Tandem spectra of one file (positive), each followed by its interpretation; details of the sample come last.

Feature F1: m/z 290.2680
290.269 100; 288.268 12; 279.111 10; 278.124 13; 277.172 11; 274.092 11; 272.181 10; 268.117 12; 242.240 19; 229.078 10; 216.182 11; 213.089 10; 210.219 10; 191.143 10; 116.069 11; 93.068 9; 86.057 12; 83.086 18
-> Ion formula probably C16H36NO3+. This scan alone may not settle the call. Observed at 5.8 min.

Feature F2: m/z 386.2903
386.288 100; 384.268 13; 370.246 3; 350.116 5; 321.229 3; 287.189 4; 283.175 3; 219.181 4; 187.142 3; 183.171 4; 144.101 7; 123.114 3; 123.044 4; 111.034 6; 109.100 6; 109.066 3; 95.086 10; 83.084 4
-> Ion formula probably C21H40NO5+. This scan alone may not settle the call. Observed at 5.8 min.

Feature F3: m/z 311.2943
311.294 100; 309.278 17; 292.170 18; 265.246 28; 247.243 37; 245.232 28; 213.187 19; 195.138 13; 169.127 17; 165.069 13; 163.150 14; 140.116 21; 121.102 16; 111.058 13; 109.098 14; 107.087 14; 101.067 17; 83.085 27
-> A weak lead: FA 18:1 ethyl ester, C20H38O2, [M+H]+. Much of the strong signal is not assigned to this ion. Observed at 5.8 min.

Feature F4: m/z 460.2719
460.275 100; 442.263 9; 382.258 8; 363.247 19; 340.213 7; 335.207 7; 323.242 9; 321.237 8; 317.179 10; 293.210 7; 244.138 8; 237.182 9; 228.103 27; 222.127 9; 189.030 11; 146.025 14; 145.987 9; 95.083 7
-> Precursor loses H2O to 442.263. No formula scored well. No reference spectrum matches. Observed at 5.9 min.

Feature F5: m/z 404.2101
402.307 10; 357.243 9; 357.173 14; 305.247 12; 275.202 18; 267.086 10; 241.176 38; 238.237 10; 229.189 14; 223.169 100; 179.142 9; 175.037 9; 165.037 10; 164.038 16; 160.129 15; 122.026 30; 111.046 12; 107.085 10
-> Ion formula probably C19H34NO6S+. This scan alone may not settle the call. Estimated probability 0.81. Observed at 5.9 min.
Peaks:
  m/z 107.085 C8H11+
  m/z 122.026 C3H8NO2S+
  m/z 164.038 C5H10NO3S+
  m/z 175.037 C10H7O3+
  m/z 179.142 C12H19O+
  m/z 223.169 C14H23O2+
  m/z 241.176 C14H25O3+
  m/z 267.086 C10H19O6S+
  m/z 275.202 C15H31O2S+
  m/z 357.173 C18H29O5S+

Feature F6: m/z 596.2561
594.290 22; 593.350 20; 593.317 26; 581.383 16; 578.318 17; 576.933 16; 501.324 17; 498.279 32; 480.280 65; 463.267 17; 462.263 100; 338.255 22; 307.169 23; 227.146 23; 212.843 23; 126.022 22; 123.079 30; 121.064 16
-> Ion formula probably C26H46NO10S2+. Estimated probability 0.58. Observed at 5.9 min.
Possible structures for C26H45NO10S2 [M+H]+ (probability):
  3-Sulfocholyltaurine, CC(CCC(=O)NCCS(=O)(=O)O)C1CCC2C3C(O)CC4CC(OS(=O)(=O)O)CCC4(C)C3CC(O)C12C: 0.19
  CC(CCC(=O)NCCS(=O)(=O)O)C1CCC2C3C(OS(=O)(=O)O)CC4CC(O)CCC4(C)C3CC(O)C12C: 0.04
  CC(CCC(=O)NCCS(=O)(=O)O)C1CCC2C3C(OS(=O)(=O)O)C(O)C4CC(O)CCC4(C)C3CCC12C: 0.04
  something else: 0.73
Peaks:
  m/z 121.064 C8H9O+
  m/z 123.079 C8H11O+
  m/z 126.022 C2H8NO3S+
  m/z 227.146 C13H23OS+
  m/z 338.255 C16H36NO6+

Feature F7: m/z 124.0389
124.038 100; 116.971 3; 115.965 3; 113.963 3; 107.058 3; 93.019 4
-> Ion formula probably C6H6NO2+. Observed at 6.0 min.

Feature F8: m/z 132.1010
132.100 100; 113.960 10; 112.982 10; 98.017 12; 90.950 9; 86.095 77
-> C6H14NO2+; most likely C6H13NO2 as [M+H]+. No structure assigned. Class: Carboxylic acids and derivatives. Estimated probability 0.88. Observed at 6.0 min.
Possible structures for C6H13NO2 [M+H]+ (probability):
  Isoleucine, CCC(C)C(N)C(=O)O: 0.30
  Leucine, CC(C)CC(N)C(=O)O: 0.05
  something else: 0.65
Peaks:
  m/z 86.095 C5H12N+
  m/z 132.100 C6H14NO2+ (precursor)

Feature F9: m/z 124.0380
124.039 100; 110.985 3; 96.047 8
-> Ion formula probably C6H6NO2+. This scan alone may not settle the call. Observed at 6.0 min.

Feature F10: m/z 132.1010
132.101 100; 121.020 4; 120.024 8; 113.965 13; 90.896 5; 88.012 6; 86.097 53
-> C6H14NO2+; most likely C6H13NO2 as [M+H]+. No structure assigned. Class: Carboxylic acids and derivatives. This scan alone may not settle the call. Estimated probability 0.91. Observed at 6.1 min.
Possible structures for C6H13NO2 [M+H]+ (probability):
  Isoleucine, CCC(C)C(N)C(=O)O: 0.11
  Leucine, CC(C)CC(N)C(=O)O: 0.04
  something else: 0.85
Peaks:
  m/z 86.097 C5H12N+
  m/z 132.101 C6H14NO2+ (precursor)

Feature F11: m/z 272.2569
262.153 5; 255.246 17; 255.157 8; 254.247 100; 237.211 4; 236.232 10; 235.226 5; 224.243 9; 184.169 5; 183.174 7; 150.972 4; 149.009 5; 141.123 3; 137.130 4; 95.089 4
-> C16H34NO2+; most likely C16H33NO2 as [M+H]+. No structure assigned. This scan alone may not settle the call. Estimated probability 0.79. Observed at 6.1 min.
Peaks:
  m/z 137.130 C10H17+
  m/z 183.174 C12H23O+
  m/z 184.169 C11H22NO+
  m/z 254.247 C16H32NO+

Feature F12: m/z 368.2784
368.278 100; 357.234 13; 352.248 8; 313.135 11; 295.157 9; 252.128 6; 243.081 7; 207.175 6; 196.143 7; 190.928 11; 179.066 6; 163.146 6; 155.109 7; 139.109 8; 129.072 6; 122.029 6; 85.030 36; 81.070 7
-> Ion formula probably C21H38NO4+. Observed at 6.1 min.

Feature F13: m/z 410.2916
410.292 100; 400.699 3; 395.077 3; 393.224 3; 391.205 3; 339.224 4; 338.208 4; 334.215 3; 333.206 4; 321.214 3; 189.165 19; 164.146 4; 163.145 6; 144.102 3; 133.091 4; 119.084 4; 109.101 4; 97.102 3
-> Ion formula probably C23H40NO5+. This scan alone may not settle the call. Observed at 6.1 min.

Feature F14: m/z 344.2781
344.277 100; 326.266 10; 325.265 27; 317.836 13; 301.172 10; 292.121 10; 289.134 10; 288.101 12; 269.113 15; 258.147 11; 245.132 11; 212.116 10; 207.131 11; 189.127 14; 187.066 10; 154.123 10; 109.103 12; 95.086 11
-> Ion formula probably C19H38NO4+. Observed at 6.2 min.

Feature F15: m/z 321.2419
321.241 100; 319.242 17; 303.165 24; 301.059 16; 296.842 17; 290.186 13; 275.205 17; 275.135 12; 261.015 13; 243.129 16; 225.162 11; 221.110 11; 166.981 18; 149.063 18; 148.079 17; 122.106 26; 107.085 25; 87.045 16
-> Ion formula probably C18H34NaO3+. Another ion of the same compound would help confirm this. Much of the strong signal is not assigned to this ion. Observed at 6.2 min.

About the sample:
Organism or sample type: Mus musculus
Acquired on: maXis
Preparation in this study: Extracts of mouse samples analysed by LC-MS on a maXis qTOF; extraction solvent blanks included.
Genotype: wild type
Model: MUP-uPA
Dataset: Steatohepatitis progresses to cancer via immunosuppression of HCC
